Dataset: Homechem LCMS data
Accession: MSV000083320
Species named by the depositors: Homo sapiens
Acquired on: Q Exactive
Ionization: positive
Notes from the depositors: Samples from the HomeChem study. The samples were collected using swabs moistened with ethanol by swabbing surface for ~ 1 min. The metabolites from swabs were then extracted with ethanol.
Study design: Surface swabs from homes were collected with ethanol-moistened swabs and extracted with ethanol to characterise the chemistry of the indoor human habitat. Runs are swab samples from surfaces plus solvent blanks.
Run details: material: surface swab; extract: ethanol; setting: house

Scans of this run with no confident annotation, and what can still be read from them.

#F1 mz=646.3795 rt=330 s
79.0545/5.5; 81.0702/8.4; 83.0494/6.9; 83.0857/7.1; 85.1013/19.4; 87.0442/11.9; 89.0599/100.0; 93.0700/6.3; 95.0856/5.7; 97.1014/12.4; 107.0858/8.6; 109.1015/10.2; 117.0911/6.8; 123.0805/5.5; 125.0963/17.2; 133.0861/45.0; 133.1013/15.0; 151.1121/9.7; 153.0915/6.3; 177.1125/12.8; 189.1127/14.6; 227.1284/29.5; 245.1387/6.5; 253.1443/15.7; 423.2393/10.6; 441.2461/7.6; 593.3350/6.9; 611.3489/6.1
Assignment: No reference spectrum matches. Ranked ion formulas (unconfirmed): C32H56NO12+ (96% of fragment height). By mass alone: 153.0915 C9H13O2+, 151.1121 C10H15O+, 133.1013 C10H13+, 133.0861 C6H13O3+, 125.0963 C8H13O+, 123.0805 C8H11O+, 117.0911 C6H13O2+, 109.1015 C8H13+, 107.0858 C8H11+, 97.1014 C7H13+, 95.0856 C7H11+, 93.0700 C7H9+, 89.0599 C4H9O2+, 87.0442 C4H7O2+, 85.1013 C6H13+, 83.0857 C6H11+, 83.0494 C5H7O+, 81.0702 C6H9+, 79.0545 C6H7+.

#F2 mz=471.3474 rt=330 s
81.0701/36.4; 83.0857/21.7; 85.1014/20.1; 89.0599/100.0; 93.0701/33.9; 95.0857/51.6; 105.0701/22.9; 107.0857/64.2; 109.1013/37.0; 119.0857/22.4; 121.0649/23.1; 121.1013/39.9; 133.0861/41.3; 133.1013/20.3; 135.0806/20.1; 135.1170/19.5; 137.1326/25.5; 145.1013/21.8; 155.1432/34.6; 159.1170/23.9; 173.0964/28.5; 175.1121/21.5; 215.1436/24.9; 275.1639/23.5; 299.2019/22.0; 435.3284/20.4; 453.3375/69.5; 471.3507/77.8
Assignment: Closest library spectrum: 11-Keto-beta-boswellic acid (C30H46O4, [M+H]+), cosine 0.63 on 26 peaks; too weak to name it. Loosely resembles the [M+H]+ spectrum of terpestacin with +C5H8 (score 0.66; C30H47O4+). No confident formula. Neutral losses: H2O to 453.3375. By mass alone: 159.1170 C12H15+, 155.1432 C10H19O+, 145.1013 C11H13+, 137.1326 C10H17+, 135.1170 C10H15+, 135.0806 C9H11O+, 133.1013 C10H13+, 133.0861 C6H13O3+, 121.1013 C9H13+, 121.0649 C8H9O+, 119.0857 C9H11+, 109.1013 C8H13+, 107.0857 C8H11+, 105.0701 C8H9+, 95.0857 C7H11+, 93.0701 C7H9+, 89.0599 C4H9O2+, 85.1014 C6H13+, 83.0857 C6H11+, 81.0701 C6H9+.

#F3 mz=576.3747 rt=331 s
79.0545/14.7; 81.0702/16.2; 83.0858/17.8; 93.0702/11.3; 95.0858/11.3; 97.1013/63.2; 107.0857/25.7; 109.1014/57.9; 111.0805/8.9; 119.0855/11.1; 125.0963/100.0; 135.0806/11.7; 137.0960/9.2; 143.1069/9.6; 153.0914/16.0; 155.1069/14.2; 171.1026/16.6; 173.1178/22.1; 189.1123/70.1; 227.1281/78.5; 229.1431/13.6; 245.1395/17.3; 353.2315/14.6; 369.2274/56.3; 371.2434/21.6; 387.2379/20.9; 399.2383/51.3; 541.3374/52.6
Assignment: Ion formula probably C29H54NO10+.
Fragment ions: 79.0545: C6H7+; 81.0702: C6H9+; 83.0858: C6H11+; 93.0702: C7H9+; 95.0858: C7H11+; 97.1013: C7H13+; 107.0857: C8H11+; 109.1014: C8H13+; 111.0805: C7H11O+; 119.0855: C9H11+; 125.0963: C8H13O+; 135.0806: C9H11O+; 137.0960: C9H13O+; 143.1069: C8H15O2+; 153.0914: C9H13O2+; 155.1069: C9H15O2+; 171.1026: C9H15O3+; 173.1178: C9H17O3+; 189.1123: C9H17O4+; 227.1281: C12H19O4+; 229.1431: C12H21O4+; 245.1395: C12H21O5+; 353.2315: C20H33O5+; 369.2274: C20H33O6+; 371.2434: C20H35O6+; 387.2379: C20H35O7+; 399.2383: C21H35O7+; 541.3374: C29H49O9+ (loss of H2O + NH3)

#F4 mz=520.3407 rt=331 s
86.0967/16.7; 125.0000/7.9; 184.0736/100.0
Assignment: Probably LPC 18:2, C26H50NO7P, as [M+H]+. (p = 0.83).
Fragment ions: 86.0967: C5H12N+; 125.0000: C2H6O4P+; 184.0736: C5H15NO4P+

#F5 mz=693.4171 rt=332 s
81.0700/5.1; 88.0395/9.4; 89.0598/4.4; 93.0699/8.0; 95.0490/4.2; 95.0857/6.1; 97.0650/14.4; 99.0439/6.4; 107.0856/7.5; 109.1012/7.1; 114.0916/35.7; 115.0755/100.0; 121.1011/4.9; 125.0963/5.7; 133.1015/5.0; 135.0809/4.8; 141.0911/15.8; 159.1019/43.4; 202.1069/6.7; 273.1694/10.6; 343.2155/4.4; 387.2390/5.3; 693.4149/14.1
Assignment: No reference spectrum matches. Ranked ion formulas (unconfirmed): C33H61N2O13+ (100% of fragment height). By mass alone: 159.1019 C8H15O3+, 141.0911 C8H13O2+, 125.0963 C8H13O+, 115.0755 C6H11O2+, 114.0916 C6H12NO+, 109.1012 C8H13+, 107.0856 C8H11+, 99.0439 C5H7O2+, 97.0650 C6H9O+, 95.0857 C7H11+, 93.0699 C7H9+, 88.0395 C3H6NO2+, 81.0700 C6H9+.

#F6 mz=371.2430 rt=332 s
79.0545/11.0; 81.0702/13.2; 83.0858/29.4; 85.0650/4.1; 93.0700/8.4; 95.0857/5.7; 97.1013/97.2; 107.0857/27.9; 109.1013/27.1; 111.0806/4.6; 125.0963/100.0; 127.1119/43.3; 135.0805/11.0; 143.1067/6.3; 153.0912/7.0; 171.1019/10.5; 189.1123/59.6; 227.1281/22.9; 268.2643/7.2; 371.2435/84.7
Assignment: C20H35O6+; most likely C20H34O6 as [M+H]+. No structure assigned. (p = 0.81).
Fragment ions: 79.0545: C6H7+; 81.0702: C6H9+; 83.0858: C6H11+; 85.0650: C5H9O+; 93.0700: C7H9+; 95.0857: C7H11+; 97.1013: C7H13+; 107.0857: C8H11+; 109.1013: C8H13+; 111.0806: C7H11O+; 125.0963: C8H13O+; 127.1119: C8H15O+; 135.0805: C9H11O+; 143.1067: C8H15O2+; 153.0912: C9H13O2+; 171.1019: C9H15O3+; 189.1123: C9H17O4+; 227.1281: C12H19O4+; 371.2435: precursor

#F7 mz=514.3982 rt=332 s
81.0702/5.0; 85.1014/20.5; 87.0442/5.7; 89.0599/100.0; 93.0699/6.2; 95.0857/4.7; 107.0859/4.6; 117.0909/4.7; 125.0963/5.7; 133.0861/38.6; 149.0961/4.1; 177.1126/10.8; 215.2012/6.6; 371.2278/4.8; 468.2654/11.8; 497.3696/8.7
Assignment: Tentatively CCCCCCCCCOCCOCCOCCOCCOCCOCCOCCOCCO (C25H52O9, [M+NH4]+). (p = 0.61).
Fragment ions: 81.0702: C6H9+; 85.1014: C6H13+; 87.0442: C4H7O2+; 89.0599: C4H9O2+; 93.0699: C7H9+; 95.0857: C7H11+; 107.0859: C8H11+; 117.0909: C6H13O2+; 125.0963: C8H13O+; 133.0861: C6H13O3+; 149.0961: C10H13O+; 177.1126: C8H17O4+; 215.2012: C13H27O2+; 371.2278: C16H35O9+; 497.3696: C25H53O9+ (loss of NH3)
Candidates for C25H52O9 [M+NH4]+, with the chance of each: CCCCCCCCCOCCOCCOCCOCCOCCOCCOCCOCCO, p=61%; none of these, p=39%

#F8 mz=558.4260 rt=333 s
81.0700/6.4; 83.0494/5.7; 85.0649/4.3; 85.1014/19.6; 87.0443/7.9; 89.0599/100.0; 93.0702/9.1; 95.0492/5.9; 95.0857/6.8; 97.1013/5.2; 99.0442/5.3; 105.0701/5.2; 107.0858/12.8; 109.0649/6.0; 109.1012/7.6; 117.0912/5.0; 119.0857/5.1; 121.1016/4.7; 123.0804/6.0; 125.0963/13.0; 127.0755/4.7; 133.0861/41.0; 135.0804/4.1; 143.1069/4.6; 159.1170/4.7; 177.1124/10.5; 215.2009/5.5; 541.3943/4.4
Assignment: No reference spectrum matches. No confident formula. By mass alone: 133.0861 C6H13O3+, 125.0963 C8H13O+, 123.0804 C8H11O+, 119.0857 C9H11+, 109.1012 C8H13+, 109.0649 C7H9O+, 107.0858 C8H11+, 105.0701 C8H9+, 99.0442 C5H7O2+, 97.1013 C7H13+, 95.0857 C7H11+, 95.0492 C6H7O+, 93.0702 C7H9+, 89.0599 C4H9O2+, 87.0443 C4H7O2+, 85.1014 C6H13+, 83.0494 C5H7O+, 81.0700 C6H9+.

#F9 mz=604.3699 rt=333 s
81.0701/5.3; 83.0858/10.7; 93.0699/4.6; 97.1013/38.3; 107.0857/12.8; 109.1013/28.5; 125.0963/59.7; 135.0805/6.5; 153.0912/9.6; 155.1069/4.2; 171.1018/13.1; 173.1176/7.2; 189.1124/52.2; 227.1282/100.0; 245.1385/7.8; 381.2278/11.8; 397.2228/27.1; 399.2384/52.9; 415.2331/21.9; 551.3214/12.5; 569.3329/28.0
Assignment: Ion formula probably C30H54NO11+.
Fragment ions: 81.0701: C6H9+; 83.0858: C6H11+; 93.0699: C7H9+; 97.1013: C7H13+; 107.0857: C8H11+; 109.1013: C8H13+; 125.0963: C8H13O+; 135.0805: C9H11O+; 153.0912: C9H13O2+; 155.1069: C9H15O2+; 171.1018: C9H15O3+; 173.1176: C9H17O3+; 189.1124: C9H17O4+; 227.1282: C12H19O4+; 245.1385: C12H21O5+; 381.2278: C21H33O6+; 397.2228: C21H33O7+; 399.2384: C21H35O7+; 415.2331: C21H35O8+; 551.3214: C30H47O9+ (loss of 2 H2O + NH3); 569.3329: C30H49O10+ (loss of H2O + NH3)

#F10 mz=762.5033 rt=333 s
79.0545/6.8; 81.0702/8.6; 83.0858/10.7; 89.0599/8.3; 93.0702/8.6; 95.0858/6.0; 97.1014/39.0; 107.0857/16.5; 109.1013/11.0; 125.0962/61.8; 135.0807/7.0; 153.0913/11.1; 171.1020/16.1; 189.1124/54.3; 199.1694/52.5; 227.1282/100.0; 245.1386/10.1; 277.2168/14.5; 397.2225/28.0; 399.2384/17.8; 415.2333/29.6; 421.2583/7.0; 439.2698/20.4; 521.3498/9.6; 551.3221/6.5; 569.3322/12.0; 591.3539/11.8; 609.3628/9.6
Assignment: C39H72NO13+; most likely C39H68O13 as [M+NH4]+. No structure assigned. (p = 0.75).
Fragment ions: 79.0545: C6H7+; 81.0702: C6H9+; 83.0858: C6H11+; 89.0599: C4H9O2+; 93.0702: C7H9+; 95.0858: C7H11+; 97.1014: C7H13+; 107.0857: C8H11+; 109.1013: C8H13+; 125.0962: C8H13O+; 135.0807: C9H11O+; 153.0913: C9H13O2+; 171.1020: C9H15O3+; 189.1124: C9H17O4+; 199.1694: C12H23O2+; 227.1282: C12H19O4+; 245.1386: C12H21O5+; 277.2168: C18H29O2+; 397.2225: C21H33O7+; 399.2384: C21H35O7+; 415.2333: C21H35O8+; 439.2698: C24H39O7+

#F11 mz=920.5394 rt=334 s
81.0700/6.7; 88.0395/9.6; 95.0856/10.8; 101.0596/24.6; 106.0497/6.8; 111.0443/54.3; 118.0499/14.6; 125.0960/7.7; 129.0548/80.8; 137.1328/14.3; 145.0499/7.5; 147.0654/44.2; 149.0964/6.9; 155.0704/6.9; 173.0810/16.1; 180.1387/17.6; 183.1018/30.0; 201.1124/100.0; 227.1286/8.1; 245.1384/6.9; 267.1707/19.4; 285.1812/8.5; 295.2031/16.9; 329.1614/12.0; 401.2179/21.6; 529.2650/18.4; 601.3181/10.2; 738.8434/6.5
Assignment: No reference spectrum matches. No confident formula. By mass alone: 173.0810 C8H13O4+, 155.0704 C8H11O3+, 149.0964 C10H13O+, 147.0654 C6H11O4+, 145.0499 C6H9O4+, 137.1328 C10H17+, 129.0548 C6H9O3+, 125.0960 C8H13O+, 118.0499 C4H8NO3+, 111.0443 C6H7O2+, 106.0497 C3H8NO3+, 101.0596 C5H9O2+, 95.0856 C7H11+, 88.0395 C3H6NO2+, 81.0700 C6H9+.

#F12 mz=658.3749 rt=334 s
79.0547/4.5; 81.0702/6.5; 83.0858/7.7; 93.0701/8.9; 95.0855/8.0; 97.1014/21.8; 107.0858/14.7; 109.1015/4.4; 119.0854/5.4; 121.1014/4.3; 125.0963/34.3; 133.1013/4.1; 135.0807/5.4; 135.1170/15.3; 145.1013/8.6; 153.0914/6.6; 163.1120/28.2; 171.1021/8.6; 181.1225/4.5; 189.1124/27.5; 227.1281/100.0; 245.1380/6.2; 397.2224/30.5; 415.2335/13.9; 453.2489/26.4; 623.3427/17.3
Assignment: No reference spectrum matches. No confident formula. By mass alone: 171.1021 C9H15O3+, 163.1120 C11H15O+, 153.0914 C9H13O2+, 145.1013 C11H13+, 135.1170 C10H15+, 135.0807 C9H11O+, 125.0963 C8H13O+, 119.0854 C9H11+, 107.0858 C8H11+, 97.1014 C7H13+, 95.0855 C7H11+, 93.0701 C7H9+, 83.0858 C6H11+, 81.0702 C6H9+.

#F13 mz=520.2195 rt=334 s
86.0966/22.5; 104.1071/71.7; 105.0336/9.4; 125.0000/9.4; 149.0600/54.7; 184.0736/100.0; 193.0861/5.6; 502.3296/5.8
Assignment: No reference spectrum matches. Ranked ion formulas (unconfirmed): C26H34NO10+ (87% of fragment height); C21H39NNaO10S+ (95% of fragment height). By mass alone: 104.1071 C5H14NO+, 86.0966 C5H12N+.

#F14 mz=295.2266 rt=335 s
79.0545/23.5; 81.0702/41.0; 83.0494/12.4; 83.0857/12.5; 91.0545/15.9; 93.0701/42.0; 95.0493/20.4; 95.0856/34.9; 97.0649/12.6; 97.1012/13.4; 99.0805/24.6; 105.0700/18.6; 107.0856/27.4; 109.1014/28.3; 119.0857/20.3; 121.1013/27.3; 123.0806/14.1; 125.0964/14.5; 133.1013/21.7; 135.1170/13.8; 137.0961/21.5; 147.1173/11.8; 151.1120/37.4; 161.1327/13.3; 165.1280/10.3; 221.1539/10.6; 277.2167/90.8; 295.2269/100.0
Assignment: C18H31O3+; most likely C18H30O3 as [M+H]+. No structure assigned. Class: Fatty Acyls. (p = 0.95).
Fragment ions: 79.0545: C6H7+; 81.0702: C6H9+; 83.0494: C5H7O+; 83.0857: C6H11+; 91.0545: C7H7+; 93.0701: C7H9+; 95.0493: C6H7O+; 95.0856: C7H11+; 97.0649: C6H9O+; 97.1012: C7H13+; 99.0805: C6H11O+; 105.0700: C8H9+; 107.0856: C8H11+; 109.1014: C8H13+; 119.0857: C9H11+; 121.1013: C9H13+; 123.0806: C8H11O+; 125.0964: C8H13O+; 133.1013: C10H13+; 135.1170: C10H15+; 137.0961: C9H13O+; 147.1173: C11H15+; 151.1120: C10H15O+; 161.1327: C12H17+; 165.1280: C11H17O+; 221.1539: C14H21O2+ (loss of C4H10O); 277.2167: C18H29O2+ (loss of H2O); 295.2269: precursor

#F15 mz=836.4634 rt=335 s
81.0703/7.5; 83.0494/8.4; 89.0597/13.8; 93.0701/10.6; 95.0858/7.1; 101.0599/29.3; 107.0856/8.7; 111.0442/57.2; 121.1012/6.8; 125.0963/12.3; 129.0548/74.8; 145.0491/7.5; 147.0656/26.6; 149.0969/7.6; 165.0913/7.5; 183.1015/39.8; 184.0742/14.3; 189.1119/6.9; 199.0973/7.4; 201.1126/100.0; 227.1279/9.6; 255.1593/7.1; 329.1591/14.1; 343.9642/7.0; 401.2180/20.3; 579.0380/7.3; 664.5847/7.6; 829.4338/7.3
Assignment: C40H70NO17+; most likely C40H66O17 as [M+NH4]+. No structure assigned. (p = 0.77).
Fragment ions: 81.0703: C6H9+; 83.0494: C5H7O+; 89.0597: C4H9O2+; 93.0701: C7H9+; 95.0858: C7H11+; 101.0599: C5H9O2+; 107.0856: C8H11+; 111.0442: C6H7O2+; 121.1012: C9H13+; 125.0963: C8H13O+; 129.0548: C6H9O3+; 145.0491: C6H9O4+; 147.0656: C6H11O4+; 149.0969: C10H13O+; 165.0913: C10H13O2+; 183.1015: C10H15O3+; 184.0742: C9H12O4+•; 189.1119: C9H17O4+; 199.0973: C10H15O4+; 201.1126: C10H17O4+; 227.1279: C12H19O4+; 255.1593: C14H23O4+; 329.1591: C16H25O7+; 401.2180: C20H33O8+
Candidates for C40H66O17 [M+NH4]+, with the chance of each: O=C(O)CCCCC(=O)OCCCCOC(=O)CCCCC(=O)OCCCCOC(=O)CCCCC(=O)OCCCCOC(=O)CCCCC(=O)OCCCCO (in silico), p=20%; none of these, p=80%

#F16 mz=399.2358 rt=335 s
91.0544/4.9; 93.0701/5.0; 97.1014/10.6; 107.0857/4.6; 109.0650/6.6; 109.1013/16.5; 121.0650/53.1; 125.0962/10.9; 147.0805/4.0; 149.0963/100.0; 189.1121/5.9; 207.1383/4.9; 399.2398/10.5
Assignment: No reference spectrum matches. Ranked ion formulas (unconfirmed): C25H35O2S+ (93% of fragment height); C19H36NaO7+ (100% of fragment height). By mass alone: 149.0963 C10H13O+, 125.0962 C8H13O+, 121.0650 C8H9O+, 109.1013 C8H13+, 109.0650 C7H9O+, 97.1014 C7H13+, 93.0701 C7H9+.

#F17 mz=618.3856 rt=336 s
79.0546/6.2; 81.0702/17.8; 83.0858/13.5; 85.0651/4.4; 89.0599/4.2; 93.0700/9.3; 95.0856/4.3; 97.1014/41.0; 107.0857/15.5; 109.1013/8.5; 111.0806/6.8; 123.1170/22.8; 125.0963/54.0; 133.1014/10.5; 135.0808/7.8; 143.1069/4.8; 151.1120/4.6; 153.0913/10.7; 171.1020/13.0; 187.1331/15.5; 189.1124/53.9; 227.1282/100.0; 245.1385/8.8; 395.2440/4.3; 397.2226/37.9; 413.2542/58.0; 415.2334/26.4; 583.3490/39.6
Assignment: Ion formula probably C31H56NO11+.
Fragment ions: 79.0546: C6H7+; 81.0702: C6H9+; 83.0858: C6H11+; 85.0651: C5H9O+; 89.0599: C4H9O2+; 93.0700: C7H9+; 95.0856: C7H11+; 97.1014: C7H13+; 107.0857: C8H11+; 109.1013: C8H13+; 111.0806: C7H11O+; 123.1170: C9H15+; 125.0963: C8H13O+; 133.1014: C10H13+; 135.0808: C9H11O+; 143.1069: C8H15O2+; 151.1120: C10H15O+; 153.0913: C9H13O2+; 171.1020: C9H15O3+; 187.1331: C10H19O3+; 189.1124: C9H17O4+; 227.1282: C12H19O4+; 245.1385: C12H21O5+; 395.2440: C22H35O6+; 397.2226: C21H33O7+; 413.2542: C22H37O7+; 415.2334: C21H35O8+; 583.3490: C31H51O10+ (loss of H2O + NH3)

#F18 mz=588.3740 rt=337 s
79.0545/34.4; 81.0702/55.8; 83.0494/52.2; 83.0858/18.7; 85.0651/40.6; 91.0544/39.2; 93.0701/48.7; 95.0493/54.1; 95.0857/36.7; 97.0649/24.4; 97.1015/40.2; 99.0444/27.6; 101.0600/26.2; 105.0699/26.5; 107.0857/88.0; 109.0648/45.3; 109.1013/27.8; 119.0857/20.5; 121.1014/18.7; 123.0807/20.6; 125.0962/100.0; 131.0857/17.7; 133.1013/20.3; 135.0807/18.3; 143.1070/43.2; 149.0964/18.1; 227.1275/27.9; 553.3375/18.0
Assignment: C30H54NO10+; most likely C30H50O10 as [M+NH4]+. No structure assigned. (p = 0.80).
Fragment ions: 79.0545: C6H7+; 81.0702: C6H9+; 83.0494: C5H7O+; 83.0858: C6H11+; 85.0651: C5H9O+; 91.0544: C7H7+; 93.0701: C7H9+; 95.0493: C6H7O+; 95.0857: C7H11+; 97.0649: C6H9O+; 97.1015: C7H13+; 99.0444: C5H7O2+; 101.0600: C5H9O2+; 105.0699: C8H9+; 107.0857: C8H11+; 109.0648: C7H9O+; 109.1013: C8H13+; 119.0857: C9H11+; 121.1014: C9H13+; 123.0807: C8H11O+; 125.0962: C8H13O+; 131.0857: C10H11+; 133.1013: C10H13+; 135.0807: C9H11O+; 143.1070: C8H15O2+; 149.0964: C10H13O+; 227.1275: C12H19O4+; 553.3375: C30H49O9+ (loss of H2O + NH3)

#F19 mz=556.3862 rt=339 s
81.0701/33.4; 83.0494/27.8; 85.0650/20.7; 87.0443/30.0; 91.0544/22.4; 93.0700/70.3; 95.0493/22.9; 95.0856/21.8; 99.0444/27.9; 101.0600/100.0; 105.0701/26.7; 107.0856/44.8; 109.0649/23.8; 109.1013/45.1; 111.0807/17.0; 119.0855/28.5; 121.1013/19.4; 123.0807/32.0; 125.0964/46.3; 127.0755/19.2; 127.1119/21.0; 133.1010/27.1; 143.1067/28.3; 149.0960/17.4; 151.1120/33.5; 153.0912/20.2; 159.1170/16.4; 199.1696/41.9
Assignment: C30H54NO8+; most likely C30H50O8 as [M+NH4]+. No structure assigned. Another ion of the same compound would help confirm this. (p = 0.74).
Fragment ions: 81.0701: C6H9+; 83.0494: C5H7O+; 85.0650: C5H9O+; 87.0443: C4H7O2+; 91.0544: C7H7+; 93.0700: C7H9+; 95.0493: C6H7O+; 95.0856: C7H11+; 99.0444: C5H7O2+; 101.0600: C5H9O2+; 105.0701: C8H9+; 107.0856: C8H11+; 109.0649: C7H9O+; 109.1013: C8H13+; 111.0807: C7H11O+; 119.0855: C9H11+; 121.1013: C9H13+; 123.0807: C8H11O+; 125.0964: C8H13O+; 127.0755: C7H11O2+; 127.1119: C8H15O+; 133.1010: C10H13+; 143.1067: C8H15O2+; 149.0960: C10H13O+; 151.1120: C10H15O+; 153.0912: C9H13O2+; 159.1170: C12H15+; 199.1696: C12H23O2+
